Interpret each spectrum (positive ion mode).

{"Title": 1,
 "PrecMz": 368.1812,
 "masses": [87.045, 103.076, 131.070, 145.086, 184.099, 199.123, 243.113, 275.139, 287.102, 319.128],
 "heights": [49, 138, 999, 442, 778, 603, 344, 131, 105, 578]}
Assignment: Fragments with one fitting formula: 145.086 C7H13O3+, 131.070 C6H11O3+, 103.076 C5H11O2+. Formula: undetermined. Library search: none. Eluted at 7.1 min.

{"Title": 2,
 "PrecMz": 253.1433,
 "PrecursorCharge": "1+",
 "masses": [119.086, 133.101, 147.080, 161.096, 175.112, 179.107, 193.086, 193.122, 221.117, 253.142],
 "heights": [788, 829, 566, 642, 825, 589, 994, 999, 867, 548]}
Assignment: Neutral losses: CH4O to 221.117, C2H4O2 to 193.122. Fragments with one fitting formula: 133.101 C10H13+, 119.086 C9H11+. Formula: undetermined. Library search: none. Eluted at 7.0 min.

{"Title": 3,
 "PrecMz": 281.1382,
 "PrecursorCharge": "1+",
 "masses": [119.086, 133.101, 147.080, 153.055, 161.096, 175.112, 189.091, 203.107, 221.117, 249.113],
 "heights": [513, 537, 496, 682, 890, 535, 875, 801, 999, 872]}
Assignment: The ion is C15H21O5+. Confidence 1.00. Eluted at 7.0 min.
Fragment ions: 119.086: C9H11+ loss of C6H10O5; 133.101: C10H13+ loss of C5H8O5; 147.080: C10H11O+ loss of C5H10O4; 153.055: C8H9O3+ loss of C7H12O2; 161.096: C11H13O+ loss of C4H8O4; 175.112: C12H15O+ loss of C3H6O4; 189.091: C12H13O2+ loss of C3H8O3; 203.107: C13H15O2+ loss of C2H6O3; 249.113: C14H17O4+ loss of CH4O

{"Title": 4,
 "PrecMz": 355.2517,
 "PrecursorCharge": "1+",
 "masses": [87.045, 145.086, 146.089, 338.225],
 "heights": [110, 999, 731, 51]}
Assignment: Likely formula C16H32O7 ([M+NH4]+, ion C16H36NO7+). What was isolated is the M+1 isotope of that ion. Confidence 0.72. Eluted at 7.0 min.

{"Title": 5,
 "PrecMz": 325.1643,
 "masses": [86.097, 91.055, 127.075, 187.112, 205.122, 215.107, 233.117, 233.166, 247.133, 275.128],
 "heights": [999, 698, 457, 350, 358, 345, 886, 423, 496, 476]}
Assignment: Fragments with one fitting formula: 127.075 C7H11O2+, 91.055 C7H7+, 86.097 C5H12N+. Possible markers: 91.055 (benzyl or tropylium), 86.097 (leucine or isoleucine immonium). Formula: undetermined. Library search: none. Eluted at 7.0 min.

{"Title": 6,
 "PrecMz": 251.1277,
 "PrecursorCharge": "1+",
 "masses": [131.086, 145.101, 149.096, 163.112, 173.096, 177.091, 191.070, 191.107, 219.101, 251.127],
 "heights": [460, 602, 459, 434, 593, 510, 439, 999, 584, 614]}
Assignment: Likely formula C14H18O4 ([M+H]+, ion C14H19O4+). Confidence 0.83. Eluted at 7.2 min.
Fragment ions: 131.086: C10H11+ loss of C4H8O4; 145.101: C11H13+ loss of C3H6O4; 149.096: C10H13O+ loss of C4H6O3; 163.112: C11H15O+ loss of C3H4O3; 173.096: C12H13O+ loss of C2H6O3; 177.091: C11H13O2+ loss of C3H6O2; 191.070: C11H11O3+ loss of C3H8O; 191.107: C12H15O2+ loss of C2H4O2; 219.101: C13H15O3+ loss of CH4O; 251.127: C14H19O4+ (precursor)

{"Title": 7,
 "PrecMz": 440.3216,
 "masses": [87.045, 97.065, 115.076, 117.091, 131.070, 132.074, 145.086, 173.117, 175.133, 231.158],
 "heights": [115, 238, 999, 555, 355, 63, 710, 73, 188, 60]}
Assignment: Likely formula C21H42O8 ([M+NH4]+, ion C21H46NO8+). Class: Organooxygen compounds. This scan alone may not settle the call. Confidence 0.92. Eluted at 7.1 min.
Structure candidates for C21H42O8 [M+NH4]+, most likely first: 11% CC(O)COC(C)COC(C)COC(C)COC(C)COC(C)COCC1CO1 (in silico); 89% not listed
Fragment ions: 87.045: C4H7O2+; 97.065: C6H9O+; 115.076: C6H11O2+; 117.091: C6H13O2+; 131.070: C6H11O3+; 145.086: C7H13O3+; 173.117: C9H17O3+; 175.133: C9H19O3+

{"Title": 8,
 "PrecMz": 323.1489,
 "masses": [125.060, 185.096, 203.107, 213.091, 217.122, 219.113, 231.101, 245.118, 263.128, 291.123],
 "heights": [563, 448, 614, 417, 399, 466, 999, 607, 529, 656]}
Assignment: Likely formula C17H22O6 ([M+H]+, ion C17H23O6+). Confidence 0.86. Eluted at 7.4 min.
Fragment ions: 125.060: C7H9O2+ loss of C10H14O4; 185.096: C13H13O+ loss of C4H10O5; 203.107: C13H15O2+ loss of C4H8O4; 213.091: C14H13O2+ loss of C3H10O4; 217.122: C14H17O2+ loss of C3H6O4; 231.101: C14H15O3+ loss of C3H8O3; 245.118: C15H17O3+ loss of C2H6O3; 263.128: C15H19O4+ loss of C2H4O2; 291.123: C16H19O5+ loss of CH4O

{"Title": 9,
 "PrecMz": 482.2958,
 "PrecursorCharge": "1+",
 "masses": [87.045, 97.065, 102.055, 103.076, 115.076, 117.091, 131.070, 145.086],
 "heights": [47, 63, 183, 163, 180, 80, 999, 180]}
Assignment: Tentative composition C22H44NO10+. Another ion of the same compound would help confirm this. Confidence 0.73. Eluted at 7.3 min.
Fragment ions: 87.045: C4H7O2+; 97.065: C6H9O+; 102.055: C4H8NO2+; 103.076: C5H11O2+; 115.076: C6H11O2+; 117.091: C6H13O2+; 131.070: C6H11O3+; 145.086: C7H13O3+

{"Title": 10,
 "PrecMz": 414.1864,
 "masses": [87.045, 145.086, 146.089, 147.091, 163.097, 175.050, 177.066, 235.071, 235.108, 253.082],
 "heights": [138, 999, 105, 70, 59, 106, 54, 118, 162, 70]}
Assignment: Fragments with one fitting formula: 145.086 C7H13O3+, 87.045 C4H7O2+. Formula candidates: C18H28N3O8+ 0.28. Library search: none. Eluted at 7.4 min.

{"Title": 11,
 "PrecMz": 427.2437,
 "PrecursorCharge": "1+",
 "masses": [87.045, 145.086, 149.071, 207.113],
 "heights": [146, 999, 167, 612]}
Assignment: Formula candidates: C21H35N2O7+ 0.55. If right, neutral C21H34N2O7, [M+H]+. Assuming C21H35N2O7+: assigned ions: 207.113 C11H15N2O2+, 149.071 C8H9N2O+, 145.086 C7H13O3+, 87.045 C4H7O2+. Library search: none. Eluted at 7.1 min.

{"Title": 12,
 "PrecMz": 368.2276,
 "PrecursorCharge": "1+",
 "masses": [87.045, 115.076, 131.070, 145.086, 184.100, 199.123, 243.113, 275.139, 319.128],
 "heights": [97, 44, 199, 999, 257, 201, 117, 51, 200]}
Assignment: Likely formula C16H30O8 ([M+NH4]+, ion C16H34NO8+). Confidence 0.89. Eluted at 7.4 min.
Fragment ions: 87.045: C4H7O2+; 115.076: C6H11O2+; 131.070: C6H11O3+; 145.086: C7H13O3+

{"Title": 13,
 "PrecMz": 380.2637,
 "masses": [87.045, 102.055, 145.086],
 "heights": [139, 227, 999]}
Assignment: Formula candidates: C18H38NO7+ 0.84. Assuming C18H38NO7+: fragment formulas: 145.086 C7H13O3+, 87.045 C4H7O2+. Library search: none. Eluted at 7.0 min.

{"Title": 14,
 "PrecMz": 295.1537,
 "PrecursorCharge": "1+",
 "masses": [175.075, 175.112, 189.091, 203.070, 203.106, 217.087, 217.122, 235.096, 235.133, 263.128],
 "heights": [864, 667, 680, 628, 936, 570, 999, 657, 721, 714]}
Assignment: Likely formula C16H22O5 ([M+H]+, ion C16H23O5+). Confidence 0.86. Eluted at 7.1 min.
Fragment ions: 175.075: C11H11O2+ loss of C5H12O3; 175.112: C12H15O+ loss of C4H8O4; 189.091: C12H13O2+ loss of C4H10O3; 203.106: C13H15O2+ loss of C3H8O3; 217.087: C13H13O3+ loss of C3H10O2; 217.122: C14H17O2+ loss of C2H6O3; 235.096: C13H15O4+ loss of C3H8O; 235.133: C14H19O3+ loss of C2H4O2; 263.128: C15H19O4+ loss of CH4O

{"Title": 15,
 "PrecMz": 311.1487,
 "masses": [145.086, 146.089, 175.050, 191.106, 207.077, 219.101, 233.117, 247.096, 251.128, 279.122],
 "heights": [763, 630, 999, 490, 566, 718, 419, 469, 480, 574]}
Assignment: The ion is C16H23O6+. Confidence 1.00. Eluted at 7.2 min.
Fragment ions: 145.086: C7H13O3+ loss of C9H10O3; 191.106: C12H15O2+ loss of C4H8O4; 219.101: C13H15O3+ loss of C3H8O3; 233.117: C14H17O3+ loss of C2H6O3; 247.096: C14H15O4+ loss of C2H8O2; 251.128: C14H19O4+ loss of C2H4O2

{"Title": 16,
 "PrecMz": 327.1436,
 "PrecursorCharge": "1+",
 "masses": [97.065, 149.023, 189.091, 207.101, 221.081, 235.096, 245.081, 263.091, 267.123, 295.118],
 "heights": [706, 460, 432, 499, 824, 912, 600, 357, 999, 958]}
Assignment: Likely formula C16H22O7 ([M+H]+, ion C16H23O7+). Confidence 0.86. Eluted at 7.2 min.
Fragment ions: 97.065: C6H9O+; 149.023: C8H5O3+ loss of C8H18O4; 189.091: C12H13O2+ loss of C4H10O5; 207.101: C12H15O3+ loss of C4H8O4; 221.081: C12H13O4+ loss of C4H10O3; 245.081: C14H13O4+ loss of C2H10O3

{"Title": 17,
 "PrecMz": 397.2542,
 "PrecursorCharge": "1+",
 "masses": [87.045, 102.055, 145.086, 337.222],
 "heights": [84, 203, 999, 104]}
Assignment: Fragments with one fitting formula: 102.055 C4H8NO2+, 87.045 C4H7O2+. Formula: undetermined. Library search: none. Eluted at 6.9 min.

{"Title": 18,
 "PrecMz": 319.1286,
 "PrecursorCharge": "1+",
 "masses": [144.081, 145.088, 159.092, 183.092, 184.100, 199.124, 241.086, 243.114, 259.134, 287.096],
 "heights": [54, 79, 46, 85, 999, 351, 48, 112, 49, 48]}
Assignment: Reads as calcium adduct ion (CaC10H23N4O5+). Confidence 0.51. Eluted at 7.1 min.

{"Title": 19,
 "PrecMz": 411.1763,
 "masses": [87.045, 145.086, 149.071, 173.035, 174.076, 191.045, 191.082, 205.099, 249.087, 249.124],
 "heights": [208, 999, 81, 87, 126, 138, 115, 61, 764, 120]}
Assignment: Neutral losses: C6H10O5 to 249.124. Fragments with one fitting formula: 145.086 C7H13O3+, 87.045 C4H7O2+. Formula: undetermined. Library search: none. Eluted at 7.2 min.

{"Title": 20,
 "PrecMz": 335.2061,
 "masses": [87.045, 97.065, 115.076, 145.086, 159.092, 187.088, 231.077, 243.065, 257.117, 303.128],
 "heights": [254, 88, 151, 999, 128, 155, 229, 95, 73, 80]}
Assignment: Tentative composition C16H31O7+. Confidence 0.57. Eluted at 6.9 min.
Fragment ions: 87.045: C4H7O2+; 97.065: C6H9O+; 115.076: C6H11O2+; 145.086: C7H13O3+ loss of C9H18O4

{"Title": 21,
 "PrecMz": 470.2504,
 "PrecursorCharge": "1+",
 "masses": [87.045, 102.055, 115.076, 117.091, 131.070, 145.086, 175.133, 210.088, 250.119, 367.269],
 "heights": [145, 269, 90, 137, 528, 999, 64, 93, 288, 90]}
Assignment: Fragments with one fitting formula: 145.086 C7H13O3+, 131.070 C6H11O3+, 117.091 C6H13O2+, 115.076 C6H11O2+, 102.055 C4H8NO2+, 87.045 C4H7O2+. Formula: undetermined. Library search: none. Eluted at 6.9 min.

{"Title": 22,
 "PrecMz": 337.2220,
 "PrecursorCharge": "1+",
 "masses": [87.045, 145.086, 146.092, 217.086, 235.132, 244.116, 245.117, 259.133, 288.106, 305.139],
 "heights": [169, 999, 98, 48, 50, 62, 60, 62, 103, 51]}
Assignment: Fragments with one fitting formula: 145.086 C7H13O3+, 87.045 C4H7O2+. Formula candidates: C16H33O7+ 0.14. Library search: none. Eluted at 7.2 min.

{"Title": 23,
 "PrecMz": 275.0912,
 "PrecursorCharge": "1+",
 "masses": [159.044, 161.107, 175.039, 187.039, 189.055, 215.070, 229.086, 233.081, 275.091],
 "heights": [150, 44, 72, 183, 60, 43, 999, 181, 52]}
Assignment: Likely formula C15H14O5 ([M+H]+, ion C15H15O5+). Confidence 0.83. Eluted at 6.9 min.
Fragment ions: 159.044: C10H7O2+ loss of C5H8O3; 175.039: C10H7O3+ loss of C5H8O2; 187.039: C11H7O3+ loss of C4H8O2; 189.055: C11H9O3+ loss of C4H6O2; 215.070: C13H11O3+ loss of C2H4O2; 229.086: C14H13O3+ loss of CH2O2; 233.081: C13H13O4+ loss of C2H2O; 275.091: C15H15O5+ (precursor)

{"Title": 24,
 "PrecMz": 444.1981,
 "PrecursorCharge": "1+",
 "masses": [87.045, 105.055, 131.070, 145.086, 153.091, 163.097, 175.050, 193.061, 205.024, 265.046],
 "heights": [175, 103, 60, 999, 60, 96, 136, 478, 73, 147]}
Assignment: Fragments with one fitting formula: 145.086 C7H13O3+, 131.070 C6H11O3+, 105.055 C4H9O3+, 87.045 C4H7O2+. Formula: undetermined. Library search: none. Eluted at 7.3 min.

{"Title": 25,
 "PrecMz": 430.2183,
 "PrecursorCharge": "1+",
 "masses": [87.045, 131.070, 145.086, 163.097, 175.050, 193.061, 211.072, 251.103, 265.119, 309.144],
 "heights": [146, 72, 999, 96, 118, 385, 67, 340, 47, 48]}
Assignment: Formula candidates: C19H32N3O8+ 0.53. If right, neutral C19H31N3O8, [M+H]+. Assuming C19H32N3O8+: main product ions: 265.119 C13H17N2O4+, 251.103 C12H15N2O4+, 211.072 C9H11N2O4+, 193.061 C9H9N2O3+, 175.050 C9H7N2O2+, 163.097 C7H15O4+, 145.086 C7H13O3+, 131.070 C6H11O3+, 87.045 C4H7O2+. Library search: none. Eluted at 7.0 min.

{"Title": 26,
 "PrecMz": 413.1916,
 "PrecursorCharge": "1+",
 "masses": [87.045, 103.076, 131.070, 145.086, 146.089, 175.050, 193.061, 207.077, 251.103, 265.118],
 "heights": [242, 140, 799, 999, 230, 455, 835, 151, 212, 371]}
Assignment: Formula candidates: C19H29N2O8+ 0.61. Assuming C19H29N2O8+: fragment formulas: 265.118 C13H17N2O4+, 251.103 C12H15N2O4+, 207.077 C10H11N2O3+, 193.061 C9H9N2O3+, 175.050 C9H7N2O2+, 145.086 C7H13O3+, 131.070 C6H11O3+, 103.076 C5H11O2+, 87.045 C4H7O2+. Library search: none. Eluted at 7.2 min.

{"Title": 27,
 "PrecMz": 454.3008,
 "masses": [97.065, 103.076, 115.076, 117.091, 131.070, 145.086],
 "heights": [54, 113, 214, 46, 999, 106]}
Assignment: Tentative composition C21H44NO9+. Confidence 0.66. Eluted at 7.1 min.
Fragment ions: 97.065: C6H9O+; 103.076: C5H11O2+; 115.076: C6H11O2+; 117.091: C6H13O2+; 131.070: C6H11O3+; 145.086: C7H13O3+

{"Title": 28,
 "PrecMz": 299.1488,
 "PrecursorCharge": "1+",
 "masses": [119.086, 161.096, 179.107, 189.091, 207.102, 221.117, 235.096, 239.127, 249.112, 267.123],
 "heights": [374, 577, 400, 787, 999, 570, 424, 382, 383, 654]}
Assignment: Likely formula C15H22O6 ([M+H]+, ion C15H23O6+). Confidence 0.90. Eluted at 7.4 min.
Fragment ions: 119.086: C9H11+ loss of C6H12O6; 161.096: C11H13O+ loss of C4H10O5; 179.107: C11H15O2+ loss of C4H8O4; 189.091: C12H13O2+ loss of C3H10O4; 207.102: C12H15O3+ loss of C3H8O3; 221.117: C13H17O3+ loss of C2H6O3; 267.123: C14H19O5+ loss of CH4O

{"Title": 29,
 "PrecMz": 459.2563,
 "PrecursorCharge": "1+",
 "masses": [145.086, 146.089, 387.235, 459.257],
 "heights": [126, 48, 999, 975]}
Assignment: Fragments with one fitting formula: 145.086 C7H13O3+. Formula candidates: C27H39O4S+ 0.22; C21H40NaO9+ 0.18. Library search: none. Eluted at 7.3 min.

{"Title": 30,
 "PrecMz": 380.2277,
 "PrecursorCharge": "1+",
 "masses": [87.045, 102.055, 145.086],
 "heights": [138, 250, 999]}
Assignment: Formula candidates: C17H34NO8+ 0.89. Assuming C17H34NO8+: fragment formulas: 145.086 C7H13O3+, 87.045 C4H7O2+. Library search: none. Eluted at 7.0 min.

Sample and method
Source given for the study: environmental samples
Mass spectrometer: Q Exactive
Preparation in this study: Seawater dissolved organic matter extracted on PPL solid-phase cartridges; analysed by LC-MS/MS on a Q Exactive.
Sample metadata: extract: PPL solid phase extraction; setting: coastal survey (MBHUI); material: seawater dissolved organic matter (PPL extract)
Project: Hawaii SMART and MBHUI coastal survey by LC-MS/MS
